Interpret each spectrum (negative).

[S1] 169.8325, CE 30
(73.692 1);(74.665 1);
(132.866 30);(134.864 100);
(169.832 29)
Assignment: Reads as inorganic or metal-containing ion. This scan alone may not settle the call. Confidence 0.78. Retention time: 5.3 min.

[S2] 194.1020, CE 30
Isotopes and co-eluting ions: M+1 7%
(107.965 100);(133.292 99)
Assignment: Ion formula probably C7H16NO5-. This scan alone may not settle the call. Much of the strong signal is not assigned to this ion. Retention time: 5.3 min.

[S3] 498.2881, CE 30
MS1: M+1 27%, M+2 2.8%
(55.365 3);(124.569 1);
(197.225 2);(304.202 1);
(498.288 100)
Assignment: Ion formula probably C26H44NO6S-. This scan alone may not settle the call. Retention time: 5.3 min.

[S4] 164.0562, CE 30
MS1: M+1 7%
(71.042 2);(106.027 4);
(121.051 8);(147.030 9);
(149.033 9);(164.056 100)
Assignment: [M-H]- of C6H7N5O; best candidate, uncertain: 7-MeG, Cn1cnc2nc(N)nc(O)c21. Likely class: Imidazopyrimidines. Confidence 0.51. Retention time: 5.6 min.
Possible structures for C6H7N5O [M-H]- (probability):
7-MeG, Cn1cnc2nc(N)nc(O)c21: 0.51
9-Methylguanine, Cn1cnc2c(O)nc(N)nc21: 0.06
3-Methyl-guanine, Cn1c(N)nc(=O)c2[nH]cnc21: 0.04
none of these: 0.39
Peaks:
164.056: C6H6N5O- (precursor)
121.051: C5H5N4- (loss of HNCO)

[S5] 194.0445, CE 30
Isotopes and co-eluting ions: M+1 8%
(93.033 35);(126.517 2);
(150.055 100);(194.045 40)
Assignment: Likely formula C9H9NO4 ([M-H]-, ion C9H8NO4-). This scan alone may not settle the call. Confidence 0.81. Retention time: 5.7 min.
Peaks:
194.045: C9H8NO4- (precursor)
150.055: C8H8NO2- (loss of CO2)
93.033: C6H5O- (loss of C3H3NO3)

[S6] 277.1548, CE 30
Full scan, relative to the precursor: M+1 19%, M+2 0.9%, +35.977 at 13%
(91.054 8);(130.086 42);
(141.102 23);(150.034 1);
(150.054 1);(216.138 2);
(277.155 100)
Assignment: Tentatively H-Phe-Leu-OH, CC(C)CC(NC(=O)C(N)Cc1ccccc1)C(=O)O or a related isomer (C15H22N2O3, [M-H]-). Likely class: Carboxylic acids and derivatives. Confidence 0.68. Retention time: 5.8 min.
Possible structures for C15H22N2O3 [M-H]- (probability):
H-Phe-Leu-OH, CC(C)CC(NC(=O)C(N)Cc1ccccc1)C(=O)O: 0.18
Phenylalanylisoleucine, CCC(C)C(NC(=O)C(N)Cc1ccccc1)C(=O)O: 0.12
none of these: 0.70
Peaks:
277.155: C15H21N2O3- (precursor)
216.138: C14H18NO- (loss of CH3NO2)
141.102: C7H13N2O- (loss of C8H8O2)
130.086: C6H12NO2- (loss of C9H9NO)
91.054: C7H7- (loss of C8H14N2O3)

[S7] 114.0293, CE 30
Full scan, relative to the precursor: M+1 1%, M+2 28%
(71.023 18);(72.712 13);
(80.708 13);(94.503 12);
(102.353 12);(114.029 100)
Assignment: Ion formula probably C3H4N3O2-. Possibly formed in the source. Retention time: 5.8 min.

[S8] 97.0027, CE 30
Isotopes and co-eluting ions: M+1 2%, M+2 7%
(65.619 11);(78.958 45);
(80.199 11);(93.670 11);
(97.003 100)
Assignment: Ion formula probably C3HN2O2-. Possibly formed in the source. Retention time: 5.8 min.

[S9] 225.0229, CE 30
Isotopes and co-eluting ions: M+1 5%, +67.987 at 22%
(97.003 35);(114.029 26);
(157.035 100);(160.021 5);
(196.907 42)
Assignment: Tentatively Allantoin, NC(=O)NC1N=C(O)N=C1O or a related isomer (C4H6N4O3, [M-H+HCOONa]-). Another ion of the same compound would help confirm this. Confidence 0.58. Retention time: 5.8 min.
Peaks:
157.035: C4H5N4O3- (loss of CHNaO2)
114.029: C3H4N3O2- (loss of C2H2NNaO3)
97.003: C3HN2O2- (loss of C2H5N2NaO3)

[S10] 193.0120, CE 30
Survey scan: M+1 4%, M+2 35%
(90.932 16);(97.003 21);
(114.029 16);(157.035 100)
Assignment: Tentatively Allantoin, NC(=O)NC1N=C(O)N=C1O or a related isomer (C4H6N4O3, [M+Cl]-). Another ion of the same compound would help confirm this. Confidence 0.62. Retention time: 5.8 min.
Peaks:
157.035: C4H5N4O3- (loss of HCl)
114.029: C3H4N3O2- (loss of CH2ClNO)
97.003: C3HN2O2- (loss of CH5ClN2O)

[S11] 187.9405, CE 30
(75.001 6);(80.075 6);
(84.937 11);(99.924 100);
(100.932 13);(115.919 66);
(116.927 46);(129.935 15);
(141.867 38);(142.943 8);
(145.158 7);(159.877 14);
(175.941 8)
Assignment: Reads as inorganic or metal-containing ion. Confidence 0.80. Retention time: 5.8 min.

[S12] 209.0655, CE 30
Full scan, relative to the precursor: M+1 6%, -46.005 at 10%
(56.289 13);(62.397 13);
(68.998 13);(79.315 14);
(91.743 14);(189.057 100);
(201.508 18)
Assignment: The ion is C7H13O7-. This scan alone may not settle the call. Much of the strong signal is not assigned to this ion. Retention time: 5.9 min.

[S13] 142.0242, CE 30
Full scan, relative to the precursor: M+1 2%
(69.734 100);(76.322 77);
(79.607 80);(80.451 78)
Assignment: Ion formula probably C4H4N3O3-. This scan alone may not settle the call. Much of the strong signal is not assigned to this ion. Retention time: 6.0 min.

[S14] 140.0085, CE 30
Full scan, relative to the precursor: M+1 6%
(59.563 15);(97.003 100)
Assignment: Likely formula C4H3N3O3 ([M-H]-, ion C4H2N3O3-). This scan alone may not settle the call. Confidence 0.78. Retention time: 6.0 min.
Peaks:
97.003: C3HN2O2- (loss of HNCO)

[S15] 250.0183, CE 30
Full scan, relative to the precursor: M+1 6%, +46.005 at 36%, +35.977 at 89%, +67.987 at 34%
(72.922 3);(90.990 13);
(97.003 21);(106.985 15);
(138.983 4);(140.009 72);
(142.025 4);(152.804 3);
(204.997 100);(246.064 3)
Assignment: Ion formula probably C6H5N5NaO5-. Another ion of the same compound would help confirm this. Confidence 0.70. Retention time: 6.0 min.
Peaks:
142.025: C4H4N3O3- (loss of C2HN2NaO2)
140.009: C4H2N3O3- (loss of C2H3N2NaO2)
106.985: C2N2NaO2- (loss of C4H5N3O3)
90.990: C2N2NaO- (loss of C4H5N3O4)

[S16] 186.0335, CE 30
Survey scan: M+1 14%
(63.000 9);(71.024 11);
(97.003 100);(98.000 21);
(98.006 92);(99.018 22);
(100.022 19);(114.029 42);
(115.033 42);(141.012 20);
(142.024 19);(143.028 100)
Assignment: Ion formula probably C5H5N4O4-. The selected precursor is its M+1 isotope peak. Retention time: 6.0 min.

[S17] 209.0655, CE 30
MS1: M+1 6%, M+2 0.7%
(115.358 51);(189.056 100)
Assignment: The ion is C7H13O7-. This scan alone may not settle the call. Much of the strong signal is not assigned to this ion. Retention time: 6.0 min.

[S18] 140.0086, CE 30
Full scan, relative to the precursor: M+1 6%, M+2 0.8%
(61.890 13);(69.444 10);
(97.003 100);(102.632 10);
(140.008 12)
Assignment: Likely formula C4H3N3O3 ([M-H]-, ion C4H2N3O3-). This scan alone may not settle the call. Confidence 0.78. Retention time: 6.0 min.
Peaks:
140.008: C4H2N3O3- (precursor)
97.003: C3HN2O2- (loss of HNCO)

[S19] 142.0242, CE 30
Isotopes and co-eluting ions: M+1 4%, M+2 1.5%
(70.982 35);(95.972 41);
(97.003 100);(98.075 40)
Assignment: Ion formula probably C4H4N3O3-. This scan alone may not settle the call. Retention time: 6.1 min.

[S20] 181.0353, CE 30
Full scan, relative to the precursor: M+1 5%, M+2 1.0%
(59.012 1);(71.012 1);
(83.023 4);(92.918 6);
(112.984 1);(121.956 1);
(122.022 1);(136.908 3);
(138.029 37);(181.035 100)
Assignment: Tentatively 1-methyluric acid, Cn1c(=O)[nH]c2[nH]c(=O)[nH]c2c1=O or a related isomer (C6H6N4O3, [M-H]-). Likely class: Imidazopyrimidines. Confidence 0.53. Retention time: 6.1 min.
Possible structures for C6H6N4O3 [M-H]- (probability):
1-methyluric acid, Cn1c(=O)[nH]c2[nH]c(=O)[nH]c2c1=O: 0.38
9-Methyluric acid, Cn1c(=O)[nH]c2c(=O)[nH]c(=O)[nH]c21: 0.08
none of these: 0.54
Peaks:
181.035: C6H5N4O3- (precursor)
138.029: C5H4N3O2- (loss of HNCO)
83.023: C3H3N2O- (loss of C3H2N2O2)

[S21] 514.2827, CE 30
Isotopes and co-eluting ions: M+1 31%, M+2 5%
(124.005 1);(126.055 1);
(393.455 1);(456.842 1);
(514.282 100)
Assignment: Ion formula probably C26H44NO7S-. This scan alone may not settle the call. Confidence 0.81. Retention time: 6.2 min.
Possible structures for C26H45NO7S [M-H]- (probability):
CC(CCC(=O)NCCS(=O)(=O)O)C1CCC2C3(O)CCC4CC(O)CCC4(C)C3CC(O)C12C: 0.18
taurohyocholic acid, CC(CCC(=O)NCCS(=O)(=O)O)C1CCC2C3C(O)C(O)C4CC(O)CCC4(C)C3CCC12C: 0.04
none of these: 0.78
Peaks:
514.282: C26H44NO7S- (precursor)
126.055: C6H8NO2-
124.005: C2H6NO3S-

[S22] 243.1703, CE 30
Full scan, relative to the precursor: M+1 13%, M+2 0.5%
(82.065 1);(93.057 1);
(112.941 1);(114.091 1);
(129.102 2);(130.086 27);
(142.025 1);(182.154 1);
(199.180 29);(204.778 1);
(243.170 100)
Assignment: Likely formula C12H24N2O3 ([M-H]-, ion C12H23N2O3-). Likely class: Carboxylic acids and derivatives. Confidence 1.00. Retention time: 6.2 min.
Possible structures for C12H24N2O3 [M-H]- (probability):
Leucylleucine, CC(C)CC(N)C(=O)NC(CC(C)C)C(=O)O: 0.30
H-Leu-Ile-OH, CCC(C)C(NC(=O)C(N)CC(C)C)C(=O)O: 0.13
H-Ile-Leu-OH, CCC(C)C(N)C(=O)NC(CC(C)C)C(=O)O: 0.05
Isoleucylisoleucine, CCC(C)C(N)C(=O)NC(C(=O)O)C(C)CC: 0.04
none of these: 0.48
Peaks:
243.170: C12H23N2O3- (precursor)
199.180: C11H23N2O- (loss of CO2)
130.086: C6H12NO2- (loss of C6H11NO)
129.102: C6H13N2O- (loss of C6H10O2)

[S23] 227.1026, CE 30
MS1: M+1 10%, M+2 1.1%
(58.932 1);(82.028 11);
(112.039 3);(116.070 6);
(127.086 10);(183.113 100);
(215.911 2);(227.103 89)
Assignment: [M-H]- of C10H16N2O4; probably Pyroglutamylvaline, CC(C)C(NC(=O)C1CCC(=O)N1)C(=O)O or a near isomer. Likely class: Carboxylic acids and derivatives. Confidence 0.85. Retention time: 6.2 min.
Possible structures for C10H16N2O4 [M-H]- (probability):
Pyroglutamylvaline, CC(C)C(NC(=O)C1CCC(=O)N1)C(=O)O: 0.85
2-[(5-oxopyrrolidine-2-carbonyl)amino]pentanoic acid, CCCC(NC(=O)C1CCC(=O)N1)C(=O)O: 0.04
none of these: 0.11
Peaks:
227.103: C10H15N2O4- (precursor)
183.113: C9H15N2O2- (loss of CO2)
127.086: C6H11N2O- (loss of C4H4O3)
116.070: C5H10NO2- (loss of C5H5NO2)
82.028: C4H4NO- (loss of C6H11NO3)

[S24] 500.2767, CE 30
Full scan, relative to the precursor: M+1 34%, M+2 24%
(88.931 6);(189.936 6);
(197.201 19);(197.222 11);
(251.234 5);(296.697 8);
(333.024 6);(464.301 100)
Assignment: [M+Cl]- of C26H43NO6; probably glycocholic acid, CC(CCC(=O)NCC(=O)O)C1CCC2C3C(O)CC4CC(O)CCC4(C)C3CC(O)C12C or a near isomer. Likely class: Steroids and steroid derivatives. Another ion of the same compound would help confirm this. Confidence 0.79. Retention time: 6.2 min.
Peaks:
464.301: C26H42NO6- (loss of HCl)
251.234: C17H31O-

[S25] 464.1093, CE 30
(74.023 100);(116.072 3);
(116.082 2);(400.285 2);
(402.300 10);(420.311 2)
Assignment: Candidate ion formulas, none certain: C28H18NO6- (score 0.08, explains 69%). Retention time: 6.3 min.

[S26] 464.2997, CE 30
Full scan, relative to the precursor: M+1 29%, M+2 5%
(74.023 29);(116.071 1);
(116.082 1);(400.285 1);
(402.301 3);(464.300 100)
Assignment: [M-H]- of C26H43NO6; probably glycocholic acid, CC(CCC(=O)NCC(=O)O)C1CCC2C3C(O)CC4CC(O)CCC4(C)C3CC(O)C12C or a near isomer. Likely class: Steroids and steroid derivatives. Confidence 0.85. Retention time: 6.3 min.
Possible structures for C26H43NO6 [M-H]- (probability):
glycohyocholic acid, CC(CCC(=O)NCC(=O)O)C1CCC2C3C(O)C(O)C4CC(O)CCC4(C)C3CCC12C: 0.16
glycocholic acid, CC(CCC(=O)NCC(=O)O)C1CCC2C3C(O)CC4CC(O)CCC4(C)C3CC(O)C12C: 0.15
CC(CCC(=O)NCC(=O)O)C1CCC2C3(O)CCC4CC(O)CCC4(C)C3CC(O)C12C: 0.03
none of these: 0.66
Peaks:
464.300: C26H42NO6- (precursor)
402.301: C25H40NO3- (loss of CH2O3)
116.071: C5H10NO2-
74.023: C2H4NO2-

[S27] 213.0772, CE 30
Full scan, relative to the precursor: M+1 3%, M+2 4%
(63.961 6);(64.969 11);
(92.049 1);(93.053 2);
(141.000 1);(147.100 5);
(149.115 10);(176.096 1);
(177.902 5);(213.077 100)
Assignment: Candidate ion formulas, none certain: C7H17O5S- (score 0.38, explains 67%). Retention time: 6.3 min.

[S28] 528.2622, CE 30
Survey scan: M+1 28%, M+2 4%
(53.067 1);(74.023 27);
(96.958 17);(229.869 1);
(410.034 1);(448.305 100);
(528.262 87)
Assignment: Tentatively CC(CCC(=O)NCC(=O)O)C1CCC2C3C(O)CC4CC(OS(=O)(=O)O)CCC4(C)C3CCC12C or a related isomer (C26H43NO8S, [M-H]-). Likely class: Steroids and steroid derivatives. Confidence 0.51. Retention time: 6.3 min.
Possible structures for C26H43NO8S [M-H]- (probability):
CC(CCC(=O)NCC(=O)O)C1CCC2C3C(O)CC4CC(OS(=O)(=O)O)CCC4(C)C3CCC12C: 0.28
glycochenodeoxycholic acid 7-sulfate, CC(CCC(=O)NCC(=O)O)C1CCC2C3C(OS(=O)(=O)O)CC4CC(O)CCC4(C)C3CCC12C: 0.12
glycodeoxycholic acid 3-sulfate, CC(CCC(=O)NCC(=O)O)C1CCC2C3CCC4CC(OS(=O)(=O)O)CCC4(C)C3CC(O)C12C: 0.05
none of these: 0.55
Peaks:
528.262: C26H42NO8S- (precursor)
448.305: C26H42NO5- (loss of SO3)
96.958: HO4S-
74.023: C2H4NO2-

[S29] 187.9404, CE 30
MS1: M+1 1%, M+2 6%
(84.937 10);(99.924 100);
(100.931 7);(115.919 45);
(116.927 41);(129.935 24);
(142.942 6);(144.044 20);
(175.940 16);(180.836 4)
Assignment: Reads as inorganic or metal-containing ion. Confidence 0.80. Retention time: 6.4 min.

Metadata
Organism: Homo sapiens
MS platform: Thermo Q Exactive Plus Orbitrap
Method: HILIC, negative mode
Time: time point 19
Material: jejunum lumen supernatant
This injection: factor: Time point 19
Title: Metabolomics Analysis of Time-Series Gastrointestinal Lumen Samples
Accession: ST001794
